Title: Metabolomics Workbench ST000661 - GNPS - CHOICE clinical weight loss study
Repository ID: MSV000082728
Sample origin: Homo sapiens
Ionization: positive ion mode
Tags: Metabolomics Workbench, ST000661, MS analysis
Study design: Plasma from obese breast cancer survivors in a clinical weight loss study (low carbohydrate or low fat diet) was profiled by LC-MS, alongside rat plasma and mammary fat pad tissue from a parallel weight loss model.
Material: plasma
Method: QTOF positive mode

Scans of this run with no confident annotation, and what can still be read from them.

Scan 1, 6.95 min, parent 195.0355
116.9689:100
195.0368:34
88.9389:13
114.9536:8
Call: Reads as inorganic or metal-containing ion.

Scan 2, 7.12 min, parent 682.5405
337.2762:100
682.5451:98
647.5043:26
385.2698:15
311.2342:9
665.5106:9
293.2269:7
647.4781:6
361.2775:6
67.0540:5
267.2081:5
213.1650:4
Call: Losses from the precursor: H2O + NH3 to 647.5043. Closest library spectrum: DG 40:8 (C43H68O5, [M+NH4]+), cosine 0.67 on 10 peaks; too weak to name it.

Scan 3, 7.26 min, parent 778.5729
778.5721:100 C45H81NO7P+ precursor
637.5551:46 C43H73O3+
387.2880:25 C25H39O3+
392.2928:11
389.3042:3 C25H41O3+
361.2718:3
418.3060:2 C22H45NO4P+
Call: A weak lead: PE O-40:6, C45H80NO7P, [M+H]+.

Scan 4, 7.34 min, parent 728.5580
728.5577:100 C41H79NO7P+ precursor
337.2736:65 C21H37O3+
392.2928:33
587.5374:14 C39H71O3+
339.2875:4
460.2827:4 C23H43NO6P+
Call: A weak lead: PE O-36:3, C41H78NO7P, [M+H]+.

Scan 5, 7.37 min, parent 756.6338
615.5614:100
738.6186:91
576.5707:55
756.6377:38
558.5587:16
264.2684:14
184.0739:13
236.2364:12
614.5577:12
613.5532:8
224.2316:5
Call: Ion formula C44H86NO8+; adduct and structure open. A better scan would help confirm this.

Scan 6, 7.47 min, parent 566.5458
548.5416:100 C36H70NO2+ loss of H2O
236.2367:35 C16H30N+
264.2697:28 C18H34N+
566.5538:23 C36H72NO3+ precursor
530.5273:8 C36H68NO+ loss of 2 H2O
371.0401:4
Call: A weak lead: Cer 36:1;O2, C36H71NO3, [M+H]+.

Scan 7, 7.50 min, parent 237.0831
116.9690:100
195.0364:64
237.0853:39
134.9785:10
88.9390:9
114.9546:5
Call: Likely calcium adduct ion: CaC8H21O3S+.

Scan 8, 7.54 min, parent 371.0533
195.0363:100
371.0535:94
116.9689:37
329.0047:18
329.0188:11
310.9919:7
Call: Reads as metal adduct ion.

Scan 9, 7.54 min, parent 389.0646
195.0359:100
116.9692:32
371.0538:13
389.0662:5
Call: The ion at 195.0359 would be the monomer if this is a proton-bound dimer. Losses from the precursor: H2O to 371.0538. Formula candidates: C19H13F3N2O2P+ 0.47.

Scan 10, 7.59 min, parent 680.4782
663.4518:100 C42H64O4P+ loss of NH3
607.3890:34 C38H56O4P+ loss of C4H11N
551.3275:26 C34H48O4P+
495.2649:25 C30H40O4P+
680.4790:9 C42H67NO4P+ precursor
439.2033:6 C26H32O4P+
Call: Likely Tris(2,4-di-tert-butylphenyl)phosphate, CC(C)(C)c1ccc(OP(=O)(Oc2ccc(C(C)(C)C)cc2C(C)(C)C)Oc2ccc(C(C)(C)C)cc2C(C)(C)C)c(C(C)(C)C)c1 (C42H63O4P, [M+NH4]+). Class: Organic phosphoric acids and derivatives.
Possible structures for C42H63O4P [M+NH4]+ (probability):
- Tris(2,4-di-tert-butylphenyl)phosphate, CC(C)(C)c1ccc(OP(=O)(Oc2ccc(C(C)(C)C)cc2C(C)(C)C)Oc2ccc(C(C)(C)C)cc2C(C)(C)C)c(C(C)(C)C)c1, p=73%
- tris(3,5-ditert-butylphenyl) phosphate, CC(C)(C)c1cc(OP(=O)(Oc2cc(C(C)(C)C)cc(C(C)(C)C)c2)Oc2cc(C(C)(C)C)cc(C(C)(C)C)c2)cc(C(C)(C)C)c1, p=4%
- something else, p=23%

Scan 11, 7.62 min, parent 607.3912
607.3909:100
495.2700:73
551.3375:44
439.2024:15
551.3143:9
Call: Best ion formula, uncertain: C38H56O4P+. A better scan would help confirm this.

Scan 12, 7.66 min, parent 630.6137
630.6152:100 C42H80NO2+ precursor
612.6074:38 C42H78NO+ loss of H2O
264.2704:36
252.2731:3
Call: Best ion formula, uncertain: C42H80NO2+. A better scan would help confirm this.

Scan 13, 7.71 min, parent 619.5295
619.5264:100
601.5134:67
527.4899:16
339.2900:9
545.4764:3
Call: Ion formula C39H71O5+; adduct and structure open. A better scan would help confirm this.

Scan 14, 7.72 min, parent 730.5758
730.5737:100 C41H81NO7P+ precursor
339.2892:45 C21H39O3+
392.2914:25 C20H43NO4P+
589.5522:9 C39H73O3+
712.5722:3
462.2926:2
Call: A weak lead: PE O-36:2, C41H80NO7P, [M+H]+.

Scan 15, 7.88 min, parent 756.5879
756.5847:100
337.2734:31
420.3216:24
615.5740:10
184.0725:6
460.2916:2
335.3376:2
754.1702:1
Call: Formula candidates: C43H83NO7P+ 0.76. If right, neutral C43H82NO7P, [M+H]+. If C43H83NO7P+: main product ions: 615.5740 C41H75O3+, 420.3216 C22H47NO4P+, 337.2734 C21H37O3+, 184.0725 C5H15NO4P+. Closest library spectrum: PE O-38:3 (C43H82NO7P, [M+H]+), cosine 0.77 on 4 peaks; too weak to name it.

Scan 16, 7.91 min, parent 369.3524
369.3507:100 C27H45+ precursor
147.1169:28 C11H15+
119.0847:11 C9H11+
95.0908:3
Call: Ion formula C27H45+; adduct and structure open. Class: Steroids and steroid derivatives. A better scan would help confirm this.

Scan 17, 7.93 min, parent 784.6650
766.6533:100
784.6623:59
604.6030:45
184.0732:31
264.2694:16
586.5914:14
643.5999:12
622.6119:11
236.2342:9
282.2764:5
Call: Losses from the precursor: H2O to 766.6533, C6H10O5 to 622.6119, C6H12O6 to 604.6030.

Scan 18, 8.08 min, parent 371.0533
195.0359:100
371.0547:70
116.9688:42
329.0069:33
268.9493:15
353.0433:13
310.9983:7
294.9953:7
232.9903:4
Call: Reads as metal adduct ion.

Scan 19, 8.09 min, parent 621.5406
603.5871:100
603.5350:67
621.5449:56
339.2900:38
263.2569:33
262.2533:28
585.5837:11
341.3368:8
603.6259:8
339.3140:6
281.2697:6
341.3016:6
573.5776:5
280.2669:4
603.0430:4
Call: Best ion formula, uncertain: C39H73O5+.

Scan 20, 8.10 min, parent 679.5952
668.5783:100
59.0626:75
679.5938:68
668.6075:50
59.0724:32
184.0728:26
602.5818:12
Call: Best ion formula, uncertain: C41H79N2O5+. Another ion of the same compound would help confirm this.

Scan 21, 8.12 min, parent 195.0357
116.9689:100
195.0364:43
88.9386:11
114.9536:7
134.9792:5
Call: Reads as inorganic or metal-containing ion.

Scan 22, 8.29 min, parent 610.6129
592.6010:100 C39H78NO2+ loss of H2O
236.2374:10 C16H30N+
298.3064:9
298.3357:9
575.5212:8
69.0721:6
Call: Likely formula C39H79NO3 ([M+H]+, ion C39H80NO3+). Class: Sphingolipids.

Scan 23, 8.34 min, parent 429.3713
429.3704:100 C29H49O2+ precursor
165.0909:56 C10H13O2+
371.0500:20
235.0666:18
163.1116:16 C11H15O+
191.1044:12
205.1198:12
149.0965:6 C10H13O+
275.2039:5
411.3614:5 C29H47O+ loss of H2O
116.9742:5
195.0324:4
195.0462:3
233.1503:3
193.0233:3
369.0878:2
157.0015:2
Call: Ion formula C29H49O2+; adduct and structure open. A better scan would help confirm this.

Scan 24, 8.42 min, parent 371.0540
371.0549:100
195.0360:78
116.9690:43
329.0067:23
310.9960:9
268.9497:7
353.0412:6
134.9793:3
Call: Reads as metal adduct ion.

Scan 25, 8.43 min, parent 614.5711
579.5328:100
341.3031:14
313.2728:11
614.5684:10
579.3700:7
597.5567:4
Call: Losses from the precursor: H2O + NH3 to 579.5328. Formula candidates: C37H76NO5+ 0.46. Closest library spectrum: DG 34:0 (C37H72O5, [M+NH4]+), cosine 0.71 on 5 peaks; too weak to name it.
